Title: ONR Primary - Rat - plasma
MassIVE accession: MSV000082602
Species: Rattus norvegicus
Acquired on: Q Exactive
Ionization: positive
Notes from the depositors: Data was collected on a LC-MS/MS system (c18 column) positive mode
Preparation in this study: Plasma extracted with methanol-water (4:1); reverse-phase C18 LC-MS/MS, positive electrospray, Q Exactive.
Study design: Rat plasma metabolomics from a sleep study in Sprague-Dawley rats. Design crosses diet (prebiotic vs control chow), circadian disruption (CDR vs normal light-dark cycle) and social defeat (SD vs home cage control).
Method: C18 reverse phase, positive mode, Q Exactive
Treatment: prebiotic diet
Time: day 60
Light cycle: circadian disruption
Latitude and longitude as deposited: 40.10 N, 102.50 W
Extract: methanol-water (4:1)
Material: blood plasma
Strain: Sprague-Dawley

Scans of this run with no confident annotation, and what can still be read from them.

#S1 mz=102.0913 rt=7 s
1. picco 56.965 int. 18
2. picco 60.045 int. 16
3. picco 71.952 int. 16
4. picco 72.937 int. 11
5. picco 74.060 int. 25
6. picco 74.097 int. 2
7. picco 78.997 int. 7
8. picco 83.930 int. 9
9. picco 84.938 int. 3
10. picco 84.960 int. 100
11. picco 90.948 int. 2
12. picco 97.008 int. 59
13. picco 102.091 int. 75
Losses from the precursor: C2H4 to 74.060, C3H6 to 60.045. Main product ions: 74.060 C3H8NO+, 60.045 C2H6NO+. The ion is C5H12NO+. Much of the strong signal is not assigned to this ion.

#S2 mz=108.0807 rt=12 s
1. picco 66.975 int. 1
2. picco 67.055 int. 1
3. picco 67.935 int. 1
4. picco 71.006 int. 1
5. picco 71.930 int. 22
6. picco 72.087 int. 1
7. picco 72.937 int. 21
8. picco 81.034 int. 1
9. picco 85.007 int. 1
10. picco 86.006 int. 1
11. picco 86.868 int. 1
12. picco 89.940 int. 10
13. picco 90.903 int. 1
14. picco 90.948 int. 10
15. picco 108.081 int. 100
Ion formula probably C7H10N+.

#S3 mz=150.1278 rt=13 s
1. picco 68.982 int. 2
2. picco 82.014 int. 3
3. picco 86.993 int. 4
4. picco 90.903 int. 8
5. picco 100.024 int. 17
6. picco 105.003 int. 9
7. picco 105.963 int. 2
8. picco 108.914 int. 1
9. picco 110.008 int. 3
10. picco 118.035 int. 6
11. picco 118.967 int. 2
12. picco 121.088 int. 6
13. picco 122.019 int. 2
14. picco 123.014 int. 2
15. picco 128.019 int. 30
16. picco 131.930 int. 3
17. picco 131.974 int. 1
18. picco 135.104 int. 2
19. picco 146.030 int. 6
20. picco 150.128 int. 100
Ion formula probably C10H16N+. This scan alone may not settle the call.

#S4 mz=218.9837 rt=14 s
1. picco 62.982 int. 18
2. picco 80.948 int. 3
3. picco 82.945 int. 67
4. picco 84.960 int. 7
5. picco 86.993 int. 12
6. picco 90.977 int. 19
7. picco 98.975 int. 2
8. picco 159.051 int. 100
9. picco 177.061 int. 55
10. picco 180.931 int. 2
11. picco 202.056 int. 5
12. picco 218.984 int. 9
Likely inorganic or metal-containing ion. This scan alone may not settle the call.

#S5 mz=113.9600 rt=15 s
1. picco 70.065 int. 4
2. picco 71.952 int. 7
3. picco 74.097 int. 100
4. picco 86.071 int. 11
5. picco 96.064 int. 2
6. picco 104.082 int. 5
Likely inorganic or metal-containing ion. This scan alone may not settle the call.

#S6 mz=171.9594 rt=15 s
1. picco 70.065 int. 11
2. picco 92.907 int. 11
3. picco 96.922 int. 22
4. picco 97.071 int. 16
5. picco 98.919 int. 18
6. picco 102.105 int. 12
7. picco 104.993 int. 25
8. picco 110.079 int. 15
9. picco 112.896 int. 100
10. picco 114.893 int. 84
Likely inorganic or metal-containing ion.

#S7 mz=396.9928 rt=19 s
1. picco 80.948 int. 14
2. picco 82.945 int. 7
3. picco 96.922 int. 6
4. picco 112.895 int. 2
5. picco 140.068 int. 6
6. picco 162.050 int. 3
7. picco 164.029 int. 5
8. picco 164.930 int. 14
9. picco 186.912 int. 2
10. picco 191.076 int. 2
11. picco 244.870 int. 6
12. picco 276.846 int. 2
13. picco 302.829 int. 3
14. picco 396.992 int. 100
Likely inorganic or metal-containing ion.

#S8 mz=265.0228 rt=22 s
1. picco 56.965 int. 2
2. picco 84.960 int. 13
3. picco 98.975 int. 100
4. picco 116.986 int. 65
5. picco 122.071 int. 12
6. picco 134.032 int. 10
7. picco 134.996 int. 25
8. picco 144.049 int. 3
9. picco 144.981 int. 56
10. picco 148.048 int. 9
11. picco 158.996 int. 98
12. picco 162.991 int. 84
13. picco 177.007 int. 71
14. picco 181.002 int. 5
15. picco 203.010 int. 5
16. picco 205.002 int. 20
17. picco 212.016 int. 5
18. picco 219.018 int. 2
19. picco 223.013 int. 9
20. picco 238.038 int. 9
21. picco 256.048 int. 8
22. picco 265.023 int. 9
Reads as calcium adduct ion (CaC7H13O8+).

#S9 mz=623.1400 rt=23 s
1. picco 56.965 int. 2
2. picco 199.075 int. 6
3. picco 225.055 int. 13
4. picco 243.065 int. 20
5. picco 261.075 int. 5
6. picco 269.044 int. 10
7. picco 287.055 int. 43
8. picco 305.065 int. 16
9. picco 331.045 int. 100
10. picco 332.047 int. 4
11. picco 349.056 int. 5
Candidate ion formulas, none certain: C31H27O14+ (87% of fragment height). Top candidate: [M+H]+ of C31H26O14. If C31H27O14+: assigned ions: 331.045 C16H11O8+, 305.065 C15H13O7+, 287.055 C15H11O6+, 243.065 C14H11O4+.

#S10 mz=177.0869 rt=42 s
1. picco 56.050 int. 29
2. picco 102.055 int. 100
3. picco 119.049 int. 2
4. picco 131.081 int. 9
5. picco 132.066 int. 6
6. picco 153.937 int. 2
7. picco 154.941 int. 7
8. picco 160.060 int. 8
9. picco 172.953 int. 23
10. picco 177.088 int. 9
Losses from the precursor: C2H5NO2 to 102.055. Likely Ethylenediaminediacetic acid, O=C(O)CNCCNCC(=O)O (C6H12N2O4, [M+H]+). Class: Carboxylic acids and derivatives.
Chance of each structure for C6H12N2O4 [M+H]+: Ethylenediaminediacetic acid, O=C(O)CNCCNCC(=O)O: 81%; not listed: 19%

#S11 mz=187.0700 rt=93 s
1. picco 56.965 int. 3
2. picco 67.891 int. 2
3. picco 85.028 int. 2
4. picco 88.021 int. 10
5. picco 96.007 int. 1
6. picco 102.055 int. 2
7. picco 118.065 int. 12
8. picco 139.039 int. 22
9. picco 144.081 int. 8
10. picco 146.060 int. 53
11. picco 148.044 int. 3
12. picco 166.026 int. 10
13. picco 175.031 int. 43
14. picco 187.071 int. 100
Unknown.

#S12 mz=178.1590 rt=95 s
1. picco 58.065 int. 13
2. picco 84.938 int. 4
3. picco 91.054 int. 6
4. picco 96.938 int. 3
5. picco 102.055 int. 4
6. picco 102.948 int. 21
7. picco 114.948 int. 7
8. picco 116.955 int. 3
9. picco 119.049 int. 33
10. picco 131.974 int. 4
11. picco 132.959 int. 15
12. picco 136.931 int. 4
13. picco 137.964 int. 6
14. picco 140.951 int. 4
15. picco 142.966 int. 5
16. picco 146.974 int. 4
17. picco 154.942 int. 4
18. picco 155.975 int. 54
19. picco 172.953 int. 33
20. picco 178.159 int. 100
Ion formula probably C12H20N+. The call may need more than this one scan.

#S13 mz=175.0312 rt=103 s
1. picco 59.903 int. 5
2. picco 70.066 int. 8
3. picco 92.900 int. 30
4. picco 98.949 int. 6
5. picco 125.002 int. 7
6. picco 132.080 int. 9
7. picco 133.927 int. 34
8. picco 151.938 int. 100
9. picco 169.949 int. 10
Likely inorganic or metal-containing ion.

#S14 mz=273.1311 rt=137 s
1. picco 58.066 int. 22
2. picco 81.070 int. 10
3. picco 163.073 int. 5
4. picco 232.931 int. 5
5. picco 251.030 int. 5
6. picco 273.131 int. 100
No confident match or formula.

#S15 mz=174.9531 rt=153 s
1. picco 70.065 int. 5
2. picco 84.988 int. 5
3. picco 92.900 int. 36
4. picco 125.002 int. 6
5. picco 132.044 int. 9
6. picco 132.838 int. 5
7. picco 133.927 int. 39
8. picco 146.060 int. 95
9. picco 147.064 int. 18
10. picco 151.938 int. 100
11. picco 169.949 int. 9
Likely inorganic or metal-containing ion.

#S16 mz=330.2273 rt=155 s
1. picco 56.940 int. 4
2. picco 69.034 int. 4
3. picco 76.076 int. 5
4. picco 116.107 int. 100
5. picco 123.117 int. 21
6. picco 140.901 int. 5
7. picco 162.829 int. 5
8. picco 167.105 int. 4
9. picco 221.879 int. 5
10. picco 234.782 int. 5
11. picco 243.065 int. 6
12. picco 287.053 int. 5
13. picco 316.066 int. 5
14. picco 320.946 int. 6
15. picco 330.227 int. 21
Ion C17H32NO5+, likely [M+H]+ of C17H31NO5; structure open. Class: Fatty Acyls. This scan alone may not settle the call.
Chance of each structure for C17H31NO5 [M+H]+: COCCN1C(C)(C)CC(OC(=O)CCCC(=O)O)CC1(C)C (in silico): 8%; COCCN1C(C)(C)CC(OC(=O)CCC(=O)OC)CC1(C)C (in silico): 6%; not listed: 86%

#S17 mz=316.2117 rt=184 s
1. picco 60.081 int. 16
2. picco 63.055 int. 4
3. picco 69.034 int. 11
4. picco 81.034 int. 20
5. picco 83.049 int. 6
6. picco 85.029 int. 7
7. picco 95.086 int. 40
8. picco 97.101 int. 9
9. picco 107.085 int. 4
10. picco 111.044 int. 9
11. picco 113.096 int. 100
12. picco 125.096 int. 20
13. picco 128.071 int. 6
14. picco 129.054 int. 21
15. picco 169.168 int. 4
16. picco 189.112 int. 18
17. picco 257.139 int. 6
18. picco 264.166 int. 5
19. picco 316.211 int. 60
Fragment formulas: 113.096 C7H13O+, 95.086 C7H11+. Ion formula probably C16H30NO5+.

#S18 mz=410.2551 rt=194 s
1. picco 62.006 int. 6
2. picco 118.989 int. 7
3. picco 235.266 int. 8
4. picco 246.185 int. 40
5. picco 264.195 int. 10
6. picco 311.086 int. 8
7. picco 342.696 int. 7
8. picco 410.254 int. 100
No confident match or formula.

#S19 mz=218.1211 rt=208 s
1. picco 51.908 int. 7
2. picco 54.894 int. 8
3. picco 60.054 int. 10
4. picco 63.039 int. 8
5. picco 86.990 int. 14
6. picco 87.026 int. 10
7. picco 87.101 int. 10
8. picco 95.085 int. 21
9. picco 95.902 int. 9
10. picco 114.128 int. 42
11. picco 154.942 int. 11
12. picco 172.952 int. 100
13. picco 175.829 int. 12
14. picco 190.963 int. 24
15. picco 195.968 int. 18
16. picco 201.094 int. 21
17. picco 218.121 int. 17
Losses from the precursor: NH3 to 201.094. Ion formula probably C10H20NO2S+. The call may need more than this one scan.
